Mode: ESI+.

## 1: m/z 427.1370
1. 427.1370 (100.00) C18H28KO9+ precursor
2. 136.0638 (29.57)
3. 203.0255 (25.17) C13H8K+
4. 331.0749 (22.85)
5. 221.0367 (21.89) C13H10KO+
6. 103.0763 (8.43) C5H11O2+
ID: Ion formula probably C18H28KO9+. This ion alone may not settle the call. Confidence 0.81. Eluted at 0.9 min.

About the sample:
Organism or sample type: Homo sapiens
Acquired on: Q Exactive
Preparation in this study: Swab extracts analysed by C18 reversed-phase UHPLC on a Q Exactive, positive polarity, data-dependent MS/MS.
Study design: Swabs from human lips, tongue and teeth were profiled by LC-MS/MS to build a 3D spatial map of mouth metabolites.
Sample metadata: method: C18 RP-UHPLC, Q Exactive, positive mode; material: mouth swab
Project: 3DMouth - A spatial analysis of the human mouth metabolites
